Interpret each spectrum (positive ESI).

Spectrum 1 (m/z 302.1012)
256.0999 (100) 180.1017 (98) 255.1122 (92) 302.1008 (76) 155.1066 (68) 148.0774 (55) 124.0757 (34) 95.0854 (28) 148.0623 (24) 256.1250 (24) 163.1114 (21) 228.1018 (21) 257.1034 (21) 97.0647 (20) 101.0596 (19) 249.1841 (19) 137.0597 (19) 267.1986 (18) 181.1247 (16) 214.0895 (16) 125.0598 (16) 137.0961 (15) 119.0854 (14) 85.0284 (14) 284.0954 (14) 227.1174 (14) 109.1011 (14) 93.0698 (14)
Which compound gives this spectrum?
Mass differences fit C2H2O3 to 228.1018. Small ions: 119.0854 C9H11+, 109.1011 C8H13+, 95.0854 C7H11+, 93.0698 C7H9+, 85.0284 C4H5O2+. No formula scored well. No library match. Eluted at 172 s.

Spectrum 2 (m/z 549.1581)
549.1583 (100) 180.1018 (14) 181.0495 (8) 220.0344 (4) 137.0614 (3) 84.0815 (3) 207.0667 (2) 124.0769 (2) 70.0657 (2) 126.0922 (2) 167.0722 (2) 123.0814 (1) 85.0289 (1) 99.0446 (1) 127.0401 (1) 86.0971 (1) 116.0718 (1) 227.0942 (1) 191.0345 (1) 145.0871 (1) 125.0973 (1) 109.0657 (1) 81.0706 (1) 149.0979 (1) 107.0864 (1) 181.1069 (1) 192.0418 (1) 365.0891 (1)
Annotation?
Small ions: 126.0922 C7H12NO+, 116.0718 C5H10NO2+, 109.0657 C7H9O+, 107.0864 C8H11+, 99.0446 C5H7O2+, 86.0971 C5H12N+, 85.0289 C4H5O2+, 84.0815 C5H10N+, 81.0706 C6H9+, 70.0657 C4H8N+. Often a marker: 84.0815 (lysine or pipecolate immonium); isomers are possible. No formula scored well. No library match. Eluted at 171 s.

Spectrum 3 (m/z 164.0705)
136.0758 (100) [C8H10NO+ (loss of CO)] 164.0726 (27) 137.0598 (27) [C8H9O2+ (loss of HCN)] 139.9822 (22) 133.0648 (22) 105.0698 (16) [C8H9+ (loss of CHNO2)] 141.9784 (15) 131.0492 (11) 137.0961 (11) 116.9661 (10) 137.0795 (10) 100.0243 (10) 140.9844 (9) 119.0856 (8) 133.0282 (7) [C8H5O2+ (loss of CH5N)] 107.0492 (6) [C7H7O+ (loss of C2H3NO)] 123.0805 (6) 95.0489 (5) [C6H7O+ (loss of C3H3NO)] 147.0806 (5) 109.1013 (5) 103.0541 (5) [C8H7+ (loss of CH3NO2)] 91.0543 (5) [C7H7+ (loss of C2H3NO2)] 107.0854 (4) 118.0362 (4) 93.0697 (4) [C7H9+ (loss of C2HNO2)] 80.9457 (4) 117.9673 (3) 105.0345 (3)
Identity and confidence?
Likely formula C9H9NO2 ([M+H]+, ion C9H10NO2+). Eluted at 170 s.

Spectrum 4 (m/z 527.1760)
181.0494 (100) [C9H9O4+] 185.0808 (15) [C9H13O4+] 182.0529 (11) 199.0601 (6) [C9H11O5+] 153.0545 (6) [C8H9O3+] 325.0909 (5) [C15H17O8+] 155.0702 (5) [C8H11O3+] 140.0468 (3) 81.0335 (2)
What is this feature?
[M+H]+ of C24H30O13; a weak lead is COc1cc(C(=O)OCC2OC(Oc3cc(OC)c(OC)c(OC)c3)C(O)C(O)C2O)cc(OC)c1O or something close to it. Class: Tannins. Eluted at 170 s.
Ranked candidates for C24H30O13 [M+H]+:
  COc1cc(C(=O)OCC2OC(Oc3cc(OC)c(OC)c(OC)c3)C(O)C(O)C2O)cc(OC)c1O: 0.12
  COc1cc(OC)c(OC2OC(COC(=O)c3cc(OC)c(O)c(OC)c3)C(O)C(O)C2O)c(OC)c1 (in silico): 0.04
  something else: 0.84

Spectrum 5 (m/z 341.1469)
341.1470 (100) [C17H22N2NaO4+ precursor] 217.0708 (54) [C10H12NNaO3+•] 181.0494 (43) [C9H9O4+] 111.0803 (10) [C7H11O+] 99.0440 (7) [C5H7O2+] 218.0743 (7) 261.0414 (4) 313.1505 (4) [C16H22N2NaO3+ (loss of CO)] 125.0960 (4) 97.0647 (4) [C6H9O+] 155.0721 (4) 307.1575 (4) 153.0909 (4) [C9H13O2+] 81.0336 (4) [C5H5O+] 147.0674 (4) 95.0854 (4) [C7H11+] 93.0697 (4) [C7H9+] 123.0803 (4) 109.0647 (3) [C7H9O+] 71.0493 (3) [C4H7O+] 125.0597 (3) [C7H9O2+] 81.0699 (3) [C6H9+] 137.0600 (3) [C8H9O2+] 107.0854 (3) [C8H11+] 126.0914 (3) [C7H12NO+] 127.0767 (3) 95.0499 (3) [C6H7O+] 307.1941 (3)
Identity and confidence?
Likely formula C17H22N2O4 ([M+Na]+, ion C17H22N2NaO4+). Another ion of the same compound would help confirm this. Eluted at 174 s.

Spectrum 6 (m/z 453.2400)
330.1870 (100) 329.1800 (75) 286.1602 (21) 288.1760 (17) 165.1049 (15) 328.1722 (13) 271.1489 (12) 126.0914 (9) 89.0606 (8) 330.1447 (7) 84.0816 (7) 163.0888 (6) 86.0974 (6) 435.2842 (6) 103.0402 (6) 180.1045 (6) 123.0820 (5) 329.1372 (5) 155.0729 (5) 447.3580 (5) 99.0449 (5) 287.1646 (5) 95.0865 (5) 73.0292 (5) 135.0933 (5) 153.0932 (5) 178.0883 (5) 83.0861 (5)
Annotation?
Small ions: 99.0449 C5H7O2+, 89.0606 C4H9O2+, 86.0974 C5H12N+, 84.0816 C5H10N+. No formula scored well. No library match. Eluted at 175 s.

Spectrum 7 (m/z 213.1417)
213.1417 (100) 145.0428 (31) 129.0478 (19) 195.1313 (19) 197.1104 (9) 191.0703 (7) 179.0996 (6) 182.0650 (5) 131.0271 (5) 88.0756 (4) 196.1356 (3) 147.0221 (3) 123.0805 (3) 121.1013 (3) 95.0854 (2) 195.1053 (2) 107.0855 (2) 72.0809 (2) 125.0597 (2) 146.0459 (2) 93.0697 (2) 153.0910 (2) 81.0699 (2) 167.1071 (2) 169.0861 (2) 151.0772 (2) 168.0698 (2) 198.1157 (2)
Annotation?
Mass differences fit H2O to 195.1313. Small ions: 121.1013 C9H13+, 107.0855 C8H11+, 95.0854 C7H11+, 93.0697 C7H9+, 81.0699 C6H9+, 72.0809 C4H10N+. No formula scored well. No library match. Eluted at 172 s.

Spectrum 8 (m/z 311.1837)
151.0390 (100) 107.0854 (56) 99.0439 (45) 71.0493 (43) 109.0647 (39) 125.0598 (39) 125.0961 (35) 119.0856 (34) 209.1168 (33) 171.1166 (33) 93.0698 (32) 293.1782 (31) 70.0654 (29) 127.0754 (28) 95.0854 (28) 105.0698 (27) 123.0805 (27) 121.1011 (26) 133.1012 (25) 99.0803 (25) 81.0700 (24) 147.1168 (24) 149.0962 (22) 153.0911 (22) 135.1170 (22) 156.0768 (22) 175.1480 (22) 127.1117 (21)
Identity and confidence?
Small ions: 171.1166 C13H15+, 147.1168 C11H15+, 135.1170 C10H15+, 133.1012 C10H13+, 121.1011 C9H13+, 119.0856 C9H11+, 107.0854 C8H11+, 105.0698 C8H9+, 95.0854 C7H11+, 93.0698 C7H9+, 81.0700 C6H9+, 70.0654 C4H8N+. Often a marker: 70.0654 (proline immonium); isomers are possible. No formula scored well. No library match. Eluted at 176 s.

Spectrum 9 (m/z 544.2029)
181.0494 (100) [C9H9O4+] 185.0807 (20) [C9H13O4+] 182.0529 (11) 199.0601 (8) [C9H11O5+] 325.0909 (5) [C15H17O8+] 153.0544 (5) [C8H9O3+] 155.0702 (4) [C8H11O3+] 343.1020 (4) 140.0468 (2) 81.0335 (2) 186.0841 (2)
What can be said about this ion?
[M+NH4]+ of C24H30O13; a weak lead is COc1cc(C(=O)OCC2OC(Oc3cc(OC)c(OC)c(OC)c3)C(O)C(O)C2O)cc(OC)c1O or something close to it. Eluted at 171 s.
Ranked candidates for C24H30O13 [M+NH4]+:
  COc1cc(C(=O)OCC2OC(Oc3cc(OC)c(OC)c(OC)c3)C(O)C(O)C2O)cc(OC)c1O: 0.38
  something else: 0.62

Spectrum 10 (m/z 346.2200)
151.0389 (100) [C8H7O3+] 293.1740 (94) [C17H25O4+ (loss of 2 H2O + NH3)] 59.0495 (68) [C3H7O+] 311.1891 (55) 99.0440 (55) [C5H7O2+] 178.0624 (48) [C10H10O3+•] 125.0598 (41) [C7H9O2+] 209.1171 (39) 137.0598 (36) [C8H9O2+] 149.0598 (34) [C9H9O2+] 107.0866 (33) [C8H11+] 169.0880 (33) [C12H11N+•] 95.0854 (33) [C7H11+] 125.0963 (33) 167.1065 (32) [C10H15O2+] 123.0817 (29) 196.0732 (29) 275.1679 (28) 183.1018 (27) [C10H15O3+] 71.0494 (27) [C4H7O+] 107.0493 (26) [C7H7O+] 143.1066 (26) [C8H15O2+] 95.0500 (25) [C6H7O+] 155.1066 (24) [C9H15O2+] 149.0959 (24) [C10H13O+] 167.0702 (24) [C9H11O3+] 151.0754 (23) [C9H11O2+] 153.0549 (22) [C8H9O3+]
What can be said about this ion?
Best ion formula, uncertain: C17H32NO6+. This scan alone may not settle the call. Eluted at 172 s.

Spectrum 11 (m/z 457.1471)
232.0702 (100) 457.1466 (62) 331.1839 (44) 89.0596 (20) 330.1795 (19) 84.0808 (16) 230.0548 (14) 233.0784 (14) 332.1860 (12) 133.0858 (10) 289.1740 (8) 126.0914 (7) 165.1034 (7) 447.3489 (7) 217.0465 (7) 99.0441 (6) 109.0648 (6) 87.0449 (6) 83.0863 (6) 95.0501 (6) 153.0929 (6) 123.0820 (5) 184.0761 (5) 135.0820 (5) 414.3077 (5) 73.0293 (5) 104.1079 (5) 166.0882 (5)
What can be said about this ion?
Small ions: 95.0501 C6H7O+, 89.0596 C4H9O2+, 87.0449 C4H7O2+, 84.0808 C5H10N+, 83.0863 C6H11+. Often a marker: 89.0596 (polyethylene glycol unit), 84.0808 (lysine or pipecolate immonium); isomers are possible. No formula scored well. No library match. Eluted at 176 s.

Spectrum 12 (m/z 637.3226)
344.1723 (100) 343.1648 (33) [C19H23N2O4+] 345.1759 (22) 637.3223 (15) [C34H45N4O8+ precursor] 469.2567 (7) 271.1433 (6) [C16H19N2O2+] 512.2393 (5) 285.1581 (3) 470.2608 (3) 329.1487 (2)
Annotation?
Likely formula C17H22N2O4 ([2M+H]+, ion C34H45N4O8+). Another ion of the same compound would help confirm this. Eluted at 172 s.

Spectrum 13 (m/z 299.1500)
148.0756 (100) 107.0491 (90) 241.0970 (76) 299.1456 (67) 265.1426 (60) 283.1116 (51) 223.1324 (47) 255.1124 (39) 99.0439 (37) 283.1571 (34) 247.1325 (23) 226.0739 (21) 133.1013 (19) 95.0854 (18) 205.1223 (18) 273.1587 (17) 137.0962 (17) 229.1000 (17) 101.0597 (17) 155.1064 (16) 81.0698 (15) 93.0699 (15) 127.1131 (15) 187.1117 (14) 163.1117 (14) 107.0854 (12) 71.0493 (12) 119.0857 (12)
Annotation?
Mass differences fit C6H10O5 to 137.0962, C6H12O6 to 119.0857. Small ions: 133.1013 C10H13+, 119.0857 C9H11+, 107.0854 C8H11+, 95.0854 C7H11+, 93.0699 C7H9+, 81.0698 C6H9+. Candidate ion formulas, none certain: C16H19N4O2+ 0.47. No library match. Eluted at 175 s.

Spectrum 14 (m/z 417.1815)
107.0491 (100) [C7H7O+] 294.1114 (89) [C18H16NO3+] 188.0706 (78) [C11H10NO2+] 130.0652 (52) [C9H8N+] 295.1149 (21) 191.0702 (17) [C11H11O3+] 400.1532 (16) [C25H22NO4+ (loss of NH3)] 311.1374 (14) [C18H19N2O3+] 167.0701 (13) [C9H11O3+] 142.0263 (12) [C6H6O4+•] 234.0908 (11) [C16H12NO+] 189.0743 (10) 99.0440 (9) [C5H7O2+] 146.0601 (7) [C9H8NO+] 108.0535 (6) 181.0493 (6) [C9H9O4+] 207.0656 (6) [C11H11O4+] 365.1945 (6) 183.1018 (5) [C10H15O3+] 123.0803 (5) 401.1579 (5) 165.0909 (5) [C10H13O2+] 126.0914 (5) [C7H12NO+] 125.0976 (5) 131.0688 (4) 293.1537 (4) [C20H21O2+] 95.0492 (4) [C6H7O+] 111.0803 (4) [C7H11O+]
Best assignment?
Likely formula C25H24N2O4 ([M+H]+, ion C25H25N2O4+). Eluted at 175 s.

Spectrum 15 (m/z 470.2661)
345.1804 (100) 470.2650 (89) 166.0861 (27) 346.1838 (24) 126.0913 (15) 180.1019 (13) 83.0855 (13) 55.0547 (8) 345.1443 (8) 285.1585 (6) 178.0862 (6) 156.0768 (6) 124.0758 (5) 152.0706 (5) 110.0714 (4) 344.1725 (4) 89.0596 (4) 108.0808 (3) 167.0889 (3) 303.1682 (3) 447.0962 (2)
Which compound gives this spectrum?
Small ions: 83.0855 C6H11+, 55.0547 C4H7+. No formula scored well. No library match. Eluted at 176 s.

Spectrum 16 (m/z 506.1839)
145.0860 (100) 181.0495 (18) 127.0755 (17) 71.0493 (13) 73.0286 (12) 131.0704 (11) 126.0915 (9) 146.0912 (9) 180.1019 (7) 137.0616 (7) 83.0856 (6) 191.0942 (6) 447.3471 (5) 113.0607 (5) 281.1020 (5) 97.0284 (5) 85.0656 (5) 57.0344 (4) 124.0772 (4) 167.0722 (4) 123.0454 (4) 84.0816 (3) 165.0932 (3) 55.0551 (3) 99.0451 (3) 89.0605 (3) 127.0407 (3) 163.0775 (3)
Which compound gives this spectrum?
Small ions: 83.0856 C6H11+, 73.0286 C3H5O2+. No formula scored well. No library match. Eluted at 170 s.

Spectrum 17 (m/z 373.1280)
355.1170 (100) [C20H19O6+ (loss of H2O)] 313.1057 (83) [C18H17O5+ (loss of C2H4O2)] 356.1204 (27) 314.1090 (19) 281.0799 (18) [C17H13O4+ (loss of C3H8O3)] 271.0956 (15) [C16H15O4+] 333.0620 (5) 282.0842 (5) 298.0822 (4) 373.1267 (4) [C20H21O7+ precursor] 253.0849 (4) [C16H13O3+] 170.0598 (4) 97.0647 (4) 99.0439 (4) 283.0955 (4) 125.0961 (3) 357.1231 (3) 285.1107 (3) 272.0986 (3) 123.0806 (3) 167.0704 (3) 299.0872 (3) 137.0597 (2) 295.0956 (2) 81.0699 (2) 109.0648 (2) 217.1421 (2) 107.0854 (2)
What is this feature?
Likely formula C20H20O7 ([M+H]+, ion C20H21O7+). Eluted at 177 s.

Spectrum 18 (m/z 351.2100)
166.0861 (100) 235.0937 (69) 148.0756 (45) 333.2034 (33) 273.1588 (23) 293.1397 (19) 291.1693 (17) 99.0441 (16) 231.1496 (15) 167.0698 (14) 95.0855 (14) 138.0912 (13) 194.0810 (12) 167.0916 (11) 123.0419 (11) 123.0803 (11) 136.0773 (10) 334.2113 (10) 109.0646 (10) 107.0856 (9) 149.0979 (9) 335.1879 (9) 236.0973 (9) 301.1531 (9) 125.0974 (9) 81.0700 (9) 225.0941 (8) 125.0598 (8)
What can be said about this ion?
Small ions: 107.0856 C8H11+, 95.0855 C7H11+, 81.0700 C6H9+. No formula scored well. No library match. Eluted at 176 s.

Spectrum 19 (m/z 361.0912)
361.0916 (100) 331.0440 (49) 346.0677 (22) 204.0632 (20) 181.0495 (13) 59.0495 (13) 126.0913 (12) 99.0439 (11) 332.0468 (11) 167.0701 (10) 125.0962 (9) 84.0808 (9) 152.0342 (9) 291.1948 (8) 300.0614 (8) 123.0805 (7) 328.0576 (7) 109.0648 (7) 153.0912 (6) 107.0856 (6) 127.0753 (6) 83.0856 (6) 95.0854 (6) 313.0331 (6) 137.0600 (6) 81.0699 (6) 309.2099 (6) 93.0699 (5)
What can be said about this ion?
Small ions: 107.0856 C8H11+, 95.0854 C7H11+, 93.0699 C7H9+, 84.0808 C5H10N+, 83.0856 C6H11+, 81.0699 C6H9+, 59.0495 C3H7O+. Often a marker: 84.0808 (lysine or pipecolate immonium); isomers are possible. No formula scored well. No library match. Eluted at 169 s.

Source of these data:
Organism or sample type: Homo sapiens
Instrument: Q Exactive
Preparation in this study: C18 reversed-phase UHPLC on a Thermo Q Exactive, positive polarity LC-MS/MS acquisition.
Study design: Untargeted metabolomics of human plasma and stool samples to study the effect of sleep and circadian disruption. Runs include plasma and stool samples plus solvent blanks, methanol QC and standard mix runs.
Material: feces
Method: C18 RP-UHPLC, positive mode, Q Exactive
Study: ONR HumanStudy
Tags: Sleep
Accession: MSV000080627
